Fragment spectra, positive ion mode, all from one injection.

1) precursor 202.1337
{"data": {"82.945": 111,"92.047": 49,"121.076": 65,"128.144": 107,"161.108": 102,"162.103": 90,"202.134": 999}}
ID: Tentative composition C12H16N3+. A better scan would help confirm this. Elutes at 447 s.

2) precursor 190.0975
{"data": {"66.034": [83, "C4H4N+"],"73.028": 61,"80.948": 82,"84.045": [133, "C4H6NO+"],"87.977": 186,"104.008": 302,"107.060": [324, "C6H7N2+ (C4H5NO lost)"],"108.055": 12,"109.076": [14, "C6H9N2+ (C4H3NO lost)"],"121.966": 51,"123.972": 49,"125.071": [347, "C6H9N2O+ (C4H3N lost)"],"132.081": [18, "C9H10N+ (CH2N2O lost)"],"133.075": [14, "C8H9N2+ (C2H3NO lost)"],"147.091": 18,"148.048": 14,"148.087": [146, "C8H10N3+ (C2H2O lost)"],"148.993": 13,"149.070": [52, "C8H9N2O+ (C2H3N lost)"],"149.081": 51,"149.107": 53,"150.055": 18,"150.101": 16,"150.115": 18,"151.111": 14,"172.086": [62, "C10H10N3+ (H2O lost)"],"173.082": 66,"190.097": [999, "C10H12N3O+ (precursor)"]}}
ID: Tentative composition C10H12N3O+. Elutes at 447 s.
Candidates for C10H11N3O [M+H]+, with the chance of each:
- Cc1cc(C)n2c(=O)cc(C)nc2n1 (in silico), p=11%
- other, p=89%

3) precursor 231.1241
{"data": {"82.065": [25, "C5H8N+"],"87.977": 19,"90.977": 169,"104.008": 23,"107.060": [70, "C6H7N2+"],"118.950": 16,"120.965": 17,"121.972": 24,"148.087": [204, "C8H10N3+ (C4H5NO lost)"],"149.071": [301, "C8H9N2O+ (C4H6N2 lost)"],"150.066": [94, "C7H8N3O+ (C5H7N lost)"],"162.998": 310,"165.963": 26,"166.070": 17,"189.114": [242, "C10H13N4+ (C2H2O lost)"],"190.098": [188, "C10H12N3O+ (C2H3N lost)"],"231.124": [999, "C12H15N4O+ (precursor)"]}}
ID: Composition C12H15N4O+; not identified further. A better scan would help confirm this. Elutes at 448 s.

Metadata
Source given for the study: environmental samples
Instrument: Q Exactive
Preparation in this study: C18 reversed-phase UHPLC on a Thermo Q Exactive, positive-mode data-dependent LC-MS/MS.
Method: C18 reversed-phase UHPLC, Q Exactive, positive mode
Study: EMP 500 Metabolomics
